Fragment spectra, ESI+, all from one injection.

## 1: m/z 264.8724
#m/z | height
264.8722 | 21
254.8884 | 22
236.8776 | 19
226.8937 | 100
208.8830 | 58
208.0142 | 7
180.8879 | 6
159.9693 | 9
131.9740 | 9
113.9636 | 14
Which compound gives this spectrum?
Reads as inorganic or metal-containing ion. Eluted at 0.9 min.

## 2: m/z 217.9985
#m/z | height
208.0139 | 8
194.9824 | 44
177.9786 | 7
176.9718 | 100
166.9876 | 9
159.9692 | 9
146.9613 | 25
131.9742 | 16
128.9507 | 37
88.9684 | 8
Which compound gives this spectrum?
Reads as inorganic or metal-containing ion. Eluted at 0.9 min.

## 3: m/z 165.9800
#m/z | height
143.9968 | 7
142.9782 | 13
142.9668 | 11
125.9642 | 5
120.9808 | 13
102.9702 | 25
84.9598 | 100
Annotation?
Reads as inorganic or metal-containing ion. Eluted at 0.9 min.

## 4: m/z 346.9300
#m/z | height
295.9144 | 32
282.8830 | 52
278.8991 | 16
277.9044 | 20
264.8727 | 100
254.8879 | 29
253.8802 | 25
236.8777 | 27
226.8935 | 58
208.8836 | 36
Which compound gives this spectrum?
Reads as inorganic or metal-containing ion. Eluted at 0.9 min.

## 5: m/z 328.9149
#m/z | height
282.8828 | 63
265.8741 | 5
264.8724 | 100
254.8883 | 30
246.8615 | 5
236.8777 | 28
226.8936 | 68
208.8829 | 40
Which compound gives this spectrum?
Reads as inorganic or metal-containing ion. Eluted at 0.9 min.

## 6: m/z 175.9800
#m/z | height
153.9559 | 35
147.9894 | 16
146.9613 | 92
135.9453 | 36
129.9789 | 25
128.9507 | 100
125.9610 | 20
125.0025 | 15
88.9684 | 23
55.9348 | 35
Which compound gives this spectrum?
Reads as inorganic or metal-containing ion. Eluted at 1.0 min.

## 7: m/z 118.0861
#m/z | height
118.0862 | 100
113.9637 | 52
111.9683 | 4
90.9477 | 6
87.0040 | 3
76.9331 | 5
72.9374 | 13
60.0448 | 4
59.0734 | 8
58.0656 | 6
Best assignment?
Ion formula probably C5H12NO2+. Eluted at 1.0 min.

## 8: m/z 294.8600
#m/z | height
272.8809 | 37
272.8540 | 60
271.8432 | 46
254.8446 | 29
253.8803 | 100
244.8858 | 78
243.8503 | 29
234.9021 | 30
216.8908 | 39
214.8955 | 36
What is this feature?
Reads as inorganic or metal-containing ion. Eluted at 1.0 min.

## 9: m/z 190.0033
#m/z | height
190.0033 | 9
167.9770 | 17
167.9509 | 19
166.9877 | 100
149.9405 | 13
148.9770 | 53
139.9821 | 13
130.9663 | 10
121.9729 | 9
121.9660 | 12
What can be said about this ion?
Reads as inorganic or metal-containing ion. Eluted at 1.0 min.

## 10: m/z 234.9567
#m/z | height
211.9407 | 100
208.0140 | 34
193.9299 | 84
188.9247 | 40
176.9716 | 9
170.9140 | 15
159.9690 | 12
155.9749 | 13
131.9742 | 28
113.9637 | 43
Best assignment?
Reads as inorganic or metal-containing ion. Eluted at 1.0 min.

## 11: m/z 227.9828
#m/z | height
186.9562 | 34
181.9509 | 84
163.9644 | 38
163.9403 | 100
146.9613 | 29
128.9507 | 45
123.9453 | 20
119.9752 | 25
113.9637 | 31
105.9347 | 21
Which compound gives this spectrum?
Reads as inorganic or metal-containing ion. Eluted at 1.0 min.

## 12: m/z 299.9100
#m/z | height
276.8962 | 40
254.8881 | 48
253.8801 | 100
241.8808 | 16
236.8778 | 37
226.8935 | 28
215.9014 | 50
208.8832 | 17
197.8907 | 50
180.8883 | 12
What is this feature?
Reads as inorganic or metal-containing ion. Eluted at 1.0 min.

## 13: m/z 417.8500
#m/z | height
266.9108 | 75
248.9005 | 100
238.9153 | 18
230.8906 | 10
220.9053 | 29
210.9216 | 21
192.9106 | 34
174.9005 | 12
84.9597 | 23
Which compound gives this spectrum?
Reads as inorganic or metal-containing ion. Eluted at 1.0 min.

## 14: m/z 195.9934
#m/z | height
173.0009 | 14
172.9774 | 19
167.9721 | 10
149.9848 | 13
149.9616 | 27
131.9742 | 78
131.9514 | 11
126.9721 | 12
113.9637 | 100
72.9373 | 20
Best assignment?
Reads as inorganic or metal-containing ion. Eluted at 1.0 min.

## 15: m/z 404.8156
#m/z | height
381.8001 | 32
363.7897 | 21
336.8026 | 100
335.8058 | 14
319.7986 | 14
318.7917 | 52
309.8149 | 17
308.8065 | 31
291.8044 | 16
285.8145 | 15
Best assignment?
Reads as inorganic or metal-containing ion. Eluted at 1.0 min.

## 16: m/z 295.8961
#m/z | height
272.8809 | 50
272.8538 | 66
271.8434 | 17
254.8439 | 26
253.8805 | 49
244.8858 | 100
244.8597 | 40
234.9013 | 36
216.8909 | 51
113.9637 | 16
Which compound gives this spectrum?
Reads as inorganic or metal-containing ion. Eluted at 1.0 min.

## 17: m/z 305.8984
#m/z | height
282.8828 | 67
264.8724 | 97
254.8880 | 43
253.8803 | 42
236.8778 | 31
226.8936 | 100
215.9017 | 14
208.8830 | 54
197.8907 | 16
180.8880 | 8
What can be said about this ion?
Reads as inorganic or metal-containing ion. Eluted at 1.0 min.

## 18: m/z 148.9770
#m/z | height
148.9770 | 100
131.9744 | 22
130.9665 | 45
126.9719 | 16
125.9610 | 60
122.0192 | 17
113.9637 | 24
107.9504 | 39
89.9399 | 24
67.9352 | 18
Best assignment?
Reads as inorganic or metal-containing ion. Eluted at 1.0 min.

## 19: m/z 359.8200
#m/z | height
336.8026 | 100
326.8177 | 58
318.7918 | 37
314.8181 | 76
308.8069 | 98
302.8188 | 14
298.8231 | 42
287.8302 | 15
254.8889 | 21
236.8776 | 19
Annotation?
Reads as inorganic or metal-containing ion. Eluted at 1.0 min.

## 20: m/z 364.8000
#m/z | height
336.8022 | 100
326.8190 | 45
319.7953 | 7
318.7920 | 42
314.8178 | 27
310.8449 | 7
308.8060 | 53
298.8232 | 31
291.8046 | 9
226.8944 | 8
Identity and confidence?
Reads as inorganic or metal-containing ion. Eluted at 1.0 min.

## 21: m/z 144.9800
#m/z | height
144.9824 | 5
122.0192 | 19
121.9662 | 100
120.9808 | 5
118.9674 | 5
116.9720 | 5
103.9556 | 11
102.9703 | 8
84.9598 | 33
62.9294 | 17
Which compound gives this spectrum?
Reads as inorganic or metal-containing ion. Eluted at 1.0 min.

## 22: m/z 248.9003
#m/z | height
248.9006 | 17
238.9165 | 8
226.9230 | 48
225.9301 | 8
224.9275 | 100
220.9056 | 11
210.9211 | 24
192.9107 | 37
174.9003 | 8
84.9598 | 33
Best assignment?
Reads as inorganic or metal-containing ion. Eluted at 1.1 min.

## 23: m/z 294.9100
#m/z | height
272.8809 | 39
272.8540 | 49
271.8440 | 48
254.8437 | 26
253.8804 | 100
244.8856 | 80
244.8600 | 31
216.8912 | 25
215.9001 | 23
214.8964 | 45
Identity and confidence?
Reads as inorganic or metal-containing ion. Eluted at 1.1 min.

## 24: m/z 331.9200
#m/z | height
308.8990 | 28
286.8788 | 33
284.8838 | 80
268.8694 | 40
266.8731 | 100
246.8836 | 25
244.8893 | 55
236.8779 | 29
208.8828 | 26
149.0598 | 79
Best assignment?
Reads as inorganic or metal-containing ion. Eluted at 1.1 min.

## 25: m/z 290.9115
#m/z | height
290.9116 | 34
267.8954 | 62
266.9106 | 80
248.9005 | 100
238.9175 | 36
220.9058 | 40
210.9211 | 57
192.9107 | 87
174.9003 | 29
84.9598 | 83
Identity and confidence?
Reads as inorganic or metal-containing ion. Eluted at 1.1 min.

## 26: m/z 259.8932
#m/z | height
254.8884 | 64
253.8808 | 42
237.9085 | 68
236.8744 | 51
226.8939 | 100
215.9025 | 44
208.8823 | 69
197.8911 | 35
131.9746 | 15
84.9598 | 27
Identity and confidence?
Reads as inorganic or metal-containing ion. Eluted at 1.1 min.

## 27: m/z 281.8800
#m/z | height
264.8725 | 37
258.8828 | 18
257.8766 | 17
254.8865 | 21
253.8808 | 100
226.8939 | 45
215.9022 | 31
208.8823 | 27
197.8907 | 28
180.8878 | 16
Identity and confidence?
Reads as inorganic or metal-containing ion. Eluted at 1.2 min.

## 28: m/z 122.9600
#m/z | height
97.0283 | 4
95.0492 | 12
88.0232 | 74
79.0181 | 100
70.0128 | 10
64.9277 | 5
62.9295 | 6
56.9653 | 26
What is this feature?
Not annotated. Eluted at 1.2 min.

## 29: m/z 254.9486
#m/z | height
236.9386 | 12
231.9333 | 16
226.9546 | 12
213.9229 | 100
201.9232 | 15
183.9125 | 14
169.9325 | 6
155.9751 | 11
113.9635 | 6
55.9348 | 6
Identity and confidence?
Reads as inorganic or metal-containing ion. Eluted at 1.2 min.

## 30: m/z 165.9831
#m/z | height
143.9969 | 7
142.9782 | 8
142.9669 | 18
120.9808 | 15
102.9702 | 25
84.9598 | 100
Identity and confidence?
Reads as inorganic or metal-containing ion. Eluted at 1.2 min.

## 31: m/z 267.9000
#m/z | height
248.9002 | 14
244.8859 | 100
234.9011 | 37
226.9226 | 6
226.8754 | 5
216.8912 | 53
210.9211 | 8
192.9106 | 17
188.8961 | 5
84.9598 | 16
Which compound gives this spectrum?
Reads as inorganic or metal-containing ion. Eluted at 1.2 min.

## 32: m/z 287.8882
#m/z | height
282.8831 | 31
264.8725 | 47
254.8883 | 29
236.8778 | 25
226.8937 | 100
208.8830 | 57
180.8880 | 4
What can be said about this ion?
Reads as inorganic or metal-containing ion. Eluted at 1.2 min.

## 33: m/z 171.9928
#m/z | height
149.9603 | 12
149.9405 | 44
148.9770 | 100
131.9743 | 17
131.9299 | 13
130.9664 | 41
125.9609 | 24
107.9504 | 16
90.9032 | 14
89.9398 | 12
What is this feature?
Reads as inorganic or metal-containing ion. Eluted at 1.2 min.

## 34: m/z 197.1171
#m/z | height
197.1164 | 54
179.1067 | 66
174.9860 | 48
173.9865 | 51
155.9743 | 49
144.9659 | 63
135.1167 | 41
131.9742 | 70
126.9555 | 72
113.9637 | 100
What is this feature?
Composition C11H17O3+; not identified further. Much of the strong signal is not assigned to this ion. Eluted at 1.2 min.

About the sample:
MS platform: Q Exactive
Method: C18 RP-UHPLC positive mode, Q Exactive
Run type: blank
Study: SEED Grants - - Urine
